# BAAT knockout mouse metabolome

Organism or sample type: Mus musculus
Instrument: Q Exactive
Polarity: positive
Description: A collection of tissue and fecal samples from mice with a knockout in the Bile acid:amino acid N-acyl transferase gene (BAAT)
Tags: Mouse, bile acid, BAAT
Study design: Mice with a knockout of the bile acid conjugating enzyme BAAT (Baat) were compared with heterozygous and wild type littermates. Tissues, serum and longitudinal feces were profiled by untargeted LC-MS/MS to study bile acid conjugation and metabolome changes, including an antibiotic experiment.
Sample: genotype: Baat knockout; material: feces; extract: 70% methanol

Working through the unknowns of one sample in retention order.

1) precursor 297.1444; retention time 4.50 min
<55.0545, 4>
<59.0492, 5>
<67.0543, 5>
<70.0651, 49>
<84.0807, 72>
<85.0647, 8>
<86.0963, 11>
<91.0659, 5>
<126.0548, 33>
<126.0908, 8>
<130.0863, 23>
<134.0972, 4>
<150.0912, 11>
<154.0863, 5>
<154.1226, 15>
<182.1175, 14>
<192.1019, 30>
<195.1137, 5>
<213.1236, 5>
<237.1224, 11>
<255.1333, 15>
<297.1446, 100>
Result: Neutral losses: C2H2O to 255.1333, C2H4O2 to 237.1224. Fragments: 192.1019 C11H14NO2+, 154.1226 C9H16NO+, 130.0863 C6H12NO2+, 126.0548 C6H8NO2+, 84.0807 C5H10N+, 70.0651 C4H8N+. Best ion formula, uncertain: C14H21N2O5+.

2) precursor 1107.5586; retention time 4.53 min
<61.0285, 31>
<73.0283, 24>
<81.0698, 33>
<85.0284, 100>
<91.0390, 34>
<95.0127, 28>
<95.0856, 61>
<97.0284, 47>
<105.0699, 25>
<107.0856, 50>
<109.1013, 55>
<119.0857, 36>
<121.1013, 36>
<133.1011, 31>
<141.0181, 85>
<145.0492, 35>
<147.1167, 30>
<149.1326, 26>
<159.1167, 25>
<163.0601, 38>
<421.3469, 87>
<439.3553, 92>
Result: Fragment formulas: 439.3553 C30H47O2+, 421.3469 C30H45O+, 85.0284 C4H5O2+. [M+H]+ of C53H86O24; a weak lead is CC1(C)CC2C3=CCC4C5(C)CCC(OC6OC(C(=O)O)C(O)C(O)C6OC6OC(CO)C(O)C(O)C6OC6OC(CO)C(O)C(O)C6O)C(C)(CO)C5CCC4(C)C3(C)CCC2(C)C(OC2OCC(O)C(O)C2O)C1O or something close to it. Likely class: Prenol lipids.
Chance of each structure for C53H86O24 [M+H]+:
- Soyasaponin A2, CC1(C)CC2C3=CCC4C5(C)CCC(OC6OC(C(=O)O)C(O)C(O)C6OC6OC(CO)C(O)C(O)C6O)C(C)(CO)C5CCC4(C)C3(C)CCC2(C)C(OC2OCC(O)C(OC3OC(CO)C(O)C(O)C3O)C2O)C1O 30%
- CC1(C)CC2C3=CCC4C5(C)CCC(OC6OC(C(=O)O)C(O)C(O)C6OC6OC(CO)C(O)C(O)C6O)C(C)(CO)C5CCC4(C)C3(C)CCC2(C)C(OC2OCC(O)C(O)C2OC2OC(CO)C(O)C(O)C2O)C1O 12%
- CC1(C)CC2C3=CCC4C5(C)CCC(OC6OC(C(=O)O)C(O)C(O)C6OC6OC(CO)C(O)C(O)C6OC6OC(CO)C(O)C(O)C6O)C(C)(CO)C5CCC4(C)C3(C)CCC2(C)C(OC2OCC(O)C(O)C2O)C1O 6%
- CC1(C)CC(O)C2(CO)C(O)CC3(C)C(=CCC4C5(C)CCC(OC6OC(C(=O)O)C(O)C(OC7OCC(O)C(O)C7OC7OC(CO)C(O)C(O)C7O)C6OC6OC(CO)C(O)C(O)C6O)C(C)(C)C5CCC43C)C2C1 6%
- other 46%

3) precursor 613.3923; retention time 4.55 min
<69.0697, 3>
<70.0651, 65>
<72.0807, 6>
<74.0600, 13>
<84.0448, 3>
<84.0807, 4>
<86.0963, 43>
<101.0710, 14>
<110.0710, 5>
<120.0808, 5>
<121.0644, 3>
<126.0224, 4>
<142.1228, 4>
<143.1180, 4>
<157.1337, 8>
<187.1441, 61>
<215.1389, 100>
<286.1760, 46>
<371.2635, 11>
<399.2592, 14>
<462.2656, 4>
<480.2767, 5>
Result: Peaks explained: 399.2592 C19H35N4O5+, 286.1760 C13H24N3O4+, 215.1389 C10H19N2O3+, 187.1441 C9H19N2O2+, 86.0963 C5H12N+, 70.0651 C4H8N+. [M+H]+ of C29H52N6O8; a weak lead is CCC(C)C(NC(=O)C(N)C(C)O)C(=O)NC(CC(C)C)C(=O)NC(C)C(=O)N1CCCC1C(=O)NC(C(=O)O)C(C)C or something close to it.

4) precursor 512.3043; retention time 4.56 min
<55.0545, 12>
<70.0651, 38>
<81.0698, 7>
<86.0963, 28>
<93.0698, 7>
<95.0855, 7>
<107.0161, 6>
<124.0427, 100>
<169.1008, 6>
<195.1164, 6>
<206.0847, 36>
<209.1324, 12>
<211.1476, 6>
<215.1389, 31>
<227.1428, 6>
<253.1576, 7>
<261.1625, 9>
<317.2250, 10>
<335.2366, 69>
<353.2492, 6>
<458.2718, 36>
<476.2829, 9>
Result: Neutral losses: 3 H2O to 458.2718. Peaks explained: 335.2366 C24H31O+, 124.0427 C3H10NO2S+, 70.0651 C4H8N+. Best ion formula, uncertain: C27H46NO6S+.
Chance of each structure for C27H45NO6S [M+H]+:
- CC(CCC(=O)NCCS(C)(=O)=O)C1CCC2C3C(=O)CC4CC(O)CCC4(C)C3CC(O)C12C (in silico) 21%
- other 79%

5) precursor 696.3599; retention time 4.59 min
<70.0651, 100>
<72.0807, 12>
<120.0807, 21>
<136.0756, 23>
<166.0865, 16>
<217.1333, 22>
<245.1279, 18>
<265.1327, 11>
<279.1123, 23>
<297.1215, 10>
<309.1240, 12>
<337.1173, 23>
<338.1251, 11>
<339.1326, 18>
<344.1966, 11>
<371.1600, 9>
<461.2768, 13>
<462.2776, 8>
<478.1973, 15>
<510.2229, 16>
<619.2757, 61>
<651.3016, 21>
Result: Neutral losses: C2H7N to 651.3016. Low-mass fragments fit 136.0756 C8H10NO+, 120.0807 C8H10N+, 70.0651 C4H8N+. Possible markers: 136.0756 (tyrosine immonium), 120.0807 (phenylalanine immonium), 70.0651 (proline immonium). Formula: undetermined. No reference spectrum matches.

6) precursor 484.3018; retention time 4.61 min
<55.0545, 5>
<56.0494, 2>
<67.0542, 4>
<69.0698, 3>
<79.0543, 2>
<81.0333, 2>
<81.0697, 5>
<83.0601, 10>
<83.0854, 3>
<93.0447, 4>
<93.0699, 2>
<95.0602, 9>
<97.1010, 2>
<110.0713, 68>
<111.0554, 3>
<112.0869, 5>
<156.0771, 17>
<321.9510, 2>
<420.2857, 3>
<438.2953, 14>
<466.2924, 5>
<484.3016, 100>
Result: Neutral losses: CH2O2 to 438.2953. Ion C24H42N3O7+, likely [M+H]+ of C24H41N3O7; structure open. Likely class: Carboxylic acids and derivatives. This scan alone may not settle the call.

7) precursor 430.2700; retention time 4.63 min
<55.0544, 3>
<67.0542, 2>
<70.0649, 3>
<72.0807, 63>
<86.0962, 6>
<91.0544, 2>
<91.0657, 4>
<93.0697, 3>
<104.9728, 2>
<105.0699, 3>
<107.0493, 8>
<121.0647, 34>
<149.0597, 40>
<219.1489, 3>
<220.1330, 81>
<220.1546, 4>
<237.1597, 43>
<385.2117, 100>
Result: Neutral losses: C2H7N to 385.2117. Low-mass fragments fit 121.0647 C8H9O+, 107.0493 C7H7O+, 72.0807 C4H10N+. Formula candidates: C24H36N3O4+ (score 0.60, explains 91%). The first would be C24H35N3O4 as [M+H]+. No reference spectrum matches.

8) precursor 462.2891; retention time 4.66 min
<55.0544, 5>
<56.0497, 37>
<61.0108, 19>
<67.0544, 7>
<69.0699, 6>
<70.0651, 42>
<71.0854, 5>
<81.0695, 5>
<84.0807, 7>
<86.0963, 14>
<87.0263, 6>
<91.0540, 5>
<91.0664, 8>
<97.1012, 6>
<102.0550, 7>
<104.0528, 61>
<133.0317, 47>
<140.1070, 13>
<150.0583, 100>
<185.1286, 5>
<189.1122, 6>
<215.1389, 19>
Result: Best ion formula, uncertain: C23H44NO6S+. This scan alone may not settle the call.

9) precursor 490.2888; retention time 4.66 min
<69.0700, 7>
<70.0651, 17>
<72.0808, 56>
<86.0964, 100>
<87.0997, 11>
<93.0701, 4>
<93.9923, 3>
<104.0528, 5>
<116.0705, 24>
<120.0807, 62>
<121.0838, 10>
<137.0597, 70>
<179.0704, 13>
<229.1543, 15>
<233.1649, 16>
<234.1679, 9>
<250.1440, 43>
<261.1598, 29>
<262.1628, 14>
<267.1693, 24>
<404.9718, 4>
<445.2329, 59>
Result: Ion C24H41N3NaO6+, likely [M+Na]+ of C24H41N3O6; structure open. This ion alone may not settle the call.

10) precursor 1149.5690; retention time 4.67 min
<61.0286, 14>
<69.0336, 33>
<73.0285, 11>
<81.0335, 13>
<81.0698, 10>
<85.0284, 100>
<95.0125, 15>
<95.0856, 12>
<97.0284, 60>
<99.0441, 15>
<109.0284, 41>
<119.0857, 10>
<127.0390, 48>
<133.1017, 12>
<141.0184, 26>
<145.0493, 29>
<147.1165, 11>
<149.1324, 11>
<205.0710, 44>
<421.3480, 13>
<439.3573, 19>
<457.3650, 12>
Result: Fragment formulas: 97.0284 C5H5O2+, 85.0284 C4H5O2+. [M+H]+ of C55H88O25; a weak lead is CC(=O)OC1CC(C)(C)CC2C3=CCC4C5(C)CCC(OC6OC(C(=O)O)C(O)C(OC7OCC(O)C(O)C7OC7OC(CO)C(O)C(O)C7O)C6OC6OC(CO)C(O)C(O)C6O)C(C)(C)C5CCC4(C)C3(C)CC(O)C12CO or something close to it.

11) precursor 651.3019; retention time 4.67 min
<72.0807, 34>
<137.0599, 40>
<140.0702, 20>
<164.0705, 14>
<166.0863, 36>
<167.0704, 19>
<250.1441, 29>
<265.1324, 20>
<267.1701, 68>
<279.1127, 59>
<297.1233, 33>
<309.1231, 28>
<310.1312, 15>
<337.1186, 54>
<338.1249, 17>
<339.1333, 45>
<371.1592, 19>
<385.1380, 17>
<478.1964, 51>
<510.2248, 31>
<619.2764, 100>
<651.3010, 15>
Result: Neutral losses: CH4O to 619.2764. Ion C34H43N4O9+, likely [M+H]+ of C34H42N4O9; structure open. This scan alone may not settle the call.

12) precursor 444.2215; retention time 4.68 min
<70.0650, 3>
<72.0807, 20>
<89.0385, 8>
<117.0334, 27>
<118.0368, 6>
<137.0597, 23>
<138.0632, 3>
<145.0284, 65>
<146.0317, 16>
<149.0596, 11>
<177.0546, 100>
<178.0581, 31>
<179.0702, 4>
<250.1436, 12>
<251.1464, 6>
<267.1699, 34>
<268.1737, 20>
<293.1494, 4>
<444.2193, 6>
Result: Best ion formula, uncertain: C24H31N2O6+. The selected precursor is its M+1 isotope peak.

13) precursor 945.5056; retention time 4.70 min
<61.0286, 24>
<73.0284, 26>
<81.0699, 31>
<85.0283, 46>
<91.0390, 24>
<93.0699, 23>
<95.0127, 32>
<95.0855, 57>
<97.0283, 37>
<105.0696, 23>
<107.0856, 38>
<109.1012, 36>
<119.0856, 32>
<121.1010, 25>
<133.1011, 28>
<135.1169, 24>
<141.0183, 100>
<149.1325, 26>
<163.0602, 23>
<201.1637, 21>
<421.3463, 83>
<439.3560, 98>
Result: Main product ions: 439.3560 C30H47O2+, 421.3463 C30H45O+, 141.0183 C6H5O4+, 107.0856 C8H11+, 95.0855 C7H11+, 85.0283 C4H5O2+. Ion C47H77O19+, likely [M+H]+ of C47H76O19; structure open.
Chance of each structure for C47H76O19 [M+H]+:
- Kudzusaponin SA2, CC1(C)CC2C3=CCC4C5(C)CCC(OC6OC(C(=O)O)C(O)C(O)C6OC6OC(CO)C(O)C(O)C6O)C(C)(CO)C5CCC4(C)C3(C)CCC2(C)C(OC2OCC(O)C(O)C2O)C1O 15%
- other 85%

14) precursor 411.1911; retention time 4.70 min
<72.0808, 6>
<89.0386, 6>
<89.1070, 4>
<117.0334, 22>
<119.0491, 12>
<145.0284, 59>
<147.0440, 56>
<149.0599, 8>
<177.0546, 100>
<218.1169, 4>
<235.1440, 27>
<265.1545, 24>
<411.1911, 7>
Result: Peaks explained: 177.0546 C10H9O3+, 145.0284 C9H5O2+. [M+H]+ of C23H26N2O5, probably COc1cc(C=CC(=O)NCCCCNC(=O)C=Cc2ccc(O)cc2)ccc1O. Likely class: Cinnamic acids and derivatives.
Chance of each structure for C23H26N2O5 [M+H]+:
- COc1cc(C=CC(=O)NCCCCNC(=O)C=Cc2ccc(O)cc2)ccc1O 73%
- Coumaroyl feruloylputrescine, COc1cc(C=CC(=O)N(CCCCN)C(=O)C=Cc2ccc(O)cc2)ccc1O 4%
- other 23%

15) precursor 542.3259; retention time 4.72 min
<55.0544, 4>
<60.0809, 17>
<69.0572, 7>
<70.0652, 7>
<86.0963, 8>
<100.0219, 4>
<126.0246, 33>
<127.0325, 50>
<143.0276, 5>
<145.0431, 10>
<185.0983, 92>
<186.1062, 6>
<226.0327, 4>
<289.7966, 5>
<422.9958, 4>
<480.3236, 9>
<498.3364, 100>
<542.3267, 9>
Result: Neutral losses: CO2 to 498.3364. Low-mass fragments fit 86.0963 C5H12N+, 70.0652 C4H8N+, 60.0809 C3H10N+. Formula: undetermined. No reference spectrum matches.
